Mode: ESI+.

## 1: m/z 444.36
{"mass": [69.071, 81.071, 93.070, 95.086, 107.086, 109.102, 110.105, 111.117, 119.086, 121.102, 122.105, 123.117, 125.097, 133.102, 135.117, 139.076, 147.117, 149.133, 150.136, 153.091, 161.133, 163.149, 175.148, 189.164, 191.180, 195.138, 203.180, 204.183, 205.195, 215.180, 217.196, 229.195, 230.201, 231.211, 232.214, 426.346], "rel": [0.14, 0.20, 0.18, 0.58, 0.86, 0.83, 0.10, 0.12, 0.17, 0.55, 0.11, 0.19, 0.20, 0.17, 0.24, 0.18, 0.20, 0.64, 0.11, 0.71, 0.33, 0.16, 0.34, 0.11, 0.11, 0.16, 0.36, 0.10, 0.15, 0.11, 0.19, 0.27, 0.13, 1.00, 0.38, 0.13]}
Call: By mass alone: 161.133 C12H17+, 149.133 C11H17+, 135.117 C10H15+, 125.097 C8H13O+, 109.102 C8H13+, 107.086 C8H11+, 95.086 C7H11+, 81.071 C6H9+. No formula scored well. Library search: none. Retention 488 s.

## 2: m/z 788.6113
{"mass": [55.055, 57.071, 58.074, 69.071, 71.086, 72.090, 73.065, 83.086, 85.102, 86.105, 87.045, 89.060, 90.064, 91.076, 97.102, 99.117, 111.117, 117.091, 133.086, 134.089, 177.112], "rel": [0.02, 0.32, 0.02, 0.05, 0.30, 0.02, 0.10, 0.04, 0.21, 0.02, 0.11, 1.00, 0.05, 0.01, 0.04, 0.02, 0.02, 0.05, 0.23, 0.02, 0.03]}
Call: By mass alone: 133.086 C6H13O3+, 89.060 C4H9O2+, 87.045 C4H7O2+, 85.102 C6H13+, 73.065 C4H9O+, 71.086 C5H11+, 57.071 C4H9+. Possible markers: 133.086 (polyethylene glycol unit), 89.060 (polyethylene glycol unit). No formula scored well. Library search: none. Retention 486 s.

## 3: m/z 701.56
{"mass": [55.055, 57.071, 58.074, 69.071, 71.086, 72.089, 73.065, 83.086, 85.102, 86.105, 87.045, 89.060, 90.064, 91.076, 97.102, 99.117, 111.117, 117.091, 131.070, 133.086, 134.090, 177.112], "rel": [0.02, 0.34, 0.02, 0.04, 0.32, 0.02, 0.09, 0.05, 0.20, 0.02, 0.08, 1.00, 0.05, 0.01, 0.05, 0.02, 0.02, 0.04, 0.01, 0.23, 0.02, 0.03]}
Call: C36H78NO11+; most likely C36H74O11 as [M+NH4]+. No structure assigned. What was isolated is the M+1 isotope of that ion. (p = 0.89). Retention 489 s.

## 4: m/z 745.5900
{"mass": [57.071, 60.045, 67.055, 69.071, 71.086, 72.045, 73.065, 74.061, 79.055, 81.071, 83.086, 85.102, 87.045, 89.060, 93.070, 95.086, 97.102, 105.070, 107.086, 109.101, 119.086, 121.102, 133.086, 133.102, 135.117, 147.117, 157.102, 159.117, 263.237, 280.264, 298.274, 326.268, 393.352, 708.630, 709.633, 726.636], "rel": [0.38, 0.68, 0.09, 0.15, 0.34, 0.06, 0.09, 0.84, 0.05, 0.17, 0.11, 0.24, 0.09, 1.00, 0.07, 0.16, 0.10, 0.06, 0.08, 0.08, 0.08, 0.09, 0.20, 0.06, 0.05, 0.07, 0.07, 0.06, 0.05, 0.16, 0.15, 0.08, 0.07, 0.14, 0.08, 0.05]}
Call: By mass alone: 133.086 C6H13O3+, 95.086 C7H11+, 89.060 C4H9O2+, 85.102 C6H13+, 81.071 C6H9+, 74.061 C3H8NO+, 71.086 C5H11+, 69.071 C5H9+. Possible markers: 133.086 (polyethylene glycol unit), 89.060 (polyethylene glycol unit). No formula scored well. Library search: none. Retention 487 s.

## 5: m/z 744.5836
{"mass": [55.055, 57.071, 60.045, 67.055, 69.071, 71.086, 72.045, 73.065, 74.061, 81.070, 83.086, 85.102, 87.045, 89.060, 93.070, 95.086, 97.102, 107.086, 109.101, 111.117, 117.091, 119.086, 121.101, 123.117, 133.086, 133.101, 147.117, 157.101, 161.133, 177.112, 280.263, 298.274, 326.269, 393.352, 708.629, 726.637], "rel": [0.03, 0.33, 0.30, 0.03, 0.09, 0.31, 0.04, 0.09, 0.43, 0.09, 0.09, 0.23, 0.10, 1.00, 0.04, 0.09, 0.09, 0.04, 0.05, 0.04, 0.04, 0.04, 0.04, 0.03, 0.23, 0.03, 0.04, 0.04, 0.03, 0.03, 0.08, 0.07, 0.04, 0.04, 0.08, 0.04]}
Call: By mass alone: 133.086 C6H13O3+, 89.060 C4H9O2+, 87.045 C4H7O2+, 85.102 C6H13+, 74.061 C3H8NO+, 71.086 C5H11+, 69.071 C5H9+, 60.045 C2H6NO+. Possible markers: 133.086 (polyethylene glycol unit), 89.060 (polyethylene glycol unit). No formula scored well. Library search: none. Retention 486 s.

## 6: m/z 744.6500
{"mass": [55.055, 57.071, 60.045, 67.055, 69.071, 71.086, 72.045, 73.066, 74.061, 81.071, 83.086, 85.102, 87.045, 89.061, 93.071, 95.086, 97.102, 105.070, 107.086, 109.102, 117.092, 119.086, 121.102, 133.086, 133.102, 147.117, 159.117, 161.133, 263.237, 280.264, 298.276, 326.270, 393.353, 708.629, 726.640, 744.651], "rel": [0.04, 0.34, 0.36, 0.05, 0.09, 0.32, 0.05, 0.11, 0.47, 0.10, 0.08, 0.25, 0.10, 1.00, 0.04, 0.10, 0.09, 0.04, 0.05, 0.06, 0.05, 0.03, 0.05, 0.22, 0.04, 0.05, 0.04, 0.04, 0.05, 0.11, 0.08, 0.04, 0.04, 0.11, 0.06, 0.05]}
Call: By mass alone: 133.086 C6H13O3+, 109.102 C8H13+, 97.102 C7H13+, 95.086 C7H11+, 89.061 C4H9O2+, 87.045 C4H7O2+, 85.102 C6H13+, 81.071 C6H9+. Possible markers: 133.086 (polyethylene glycol unit), 89.061 (polyethylene glycol unit). No formula scored well. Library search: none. Retention 487 s.

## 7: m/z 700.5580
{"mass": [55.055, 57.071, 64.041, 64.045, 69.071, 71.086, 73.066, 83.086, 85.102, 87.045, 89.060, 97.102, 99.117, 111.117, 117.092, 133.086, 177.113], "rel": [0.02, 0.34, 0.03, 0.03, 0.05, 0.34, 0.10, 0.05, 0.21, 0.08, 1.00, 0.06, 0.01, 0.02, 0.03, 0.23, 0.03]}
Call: By mass alone: 133.086 C6H13O3+, 97.102 C7H13+, 89.060 C4H9O2+, 87.045 C4H7O2+, 85.102 C6H13+, 83.086 C6H11+, 71.086 C5H11+. Possible markers: 133.086 (polyethylene glycol unit), 89.060 (polyethylene glycol unit). No formula scored well. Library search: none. Retention 488 s.

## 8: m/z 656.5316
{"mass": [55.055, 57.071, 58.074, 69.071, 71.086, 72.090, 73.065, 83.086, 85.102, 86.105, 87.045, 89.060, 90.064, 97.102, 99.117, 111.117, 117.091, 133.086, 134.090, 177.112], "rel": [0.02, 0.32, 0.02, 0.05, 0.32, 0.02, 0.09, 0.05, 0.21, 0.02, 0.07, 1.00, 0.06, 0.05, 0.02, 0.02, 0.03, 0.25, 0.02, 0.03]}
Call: By mass alone: 133.086 C6H13O3+, 89.060 C4H9O2+, 87.045 C4H7O2+, 85.102 C6H13+, 83.086 C6H11+, 73.065 C4H9O+, 71.086 C5H11+. Possible markers: 133.086 (polyethylene glycol unit), 89.060 (polyethylene glycol unit). No formula scored well. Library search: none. Retention 489 s.

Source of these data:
Species: Euphorbiaceae
MS platform: Q-Exactive Plus
Preparation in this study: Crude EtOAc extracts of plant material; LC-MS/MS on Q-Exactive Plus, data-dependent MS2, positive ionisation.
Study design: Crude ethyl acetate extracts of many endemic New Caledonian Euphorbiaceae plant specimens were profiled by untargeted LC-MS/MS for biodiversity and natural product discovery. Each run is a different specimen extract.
Extract: ethyl acetate
Method: Q-Exactive Plus, ddMS2, positive mode
Setting: New Caledonia
Material: plant crude extract
Project: New Caledonian Euphorbiaceae part2
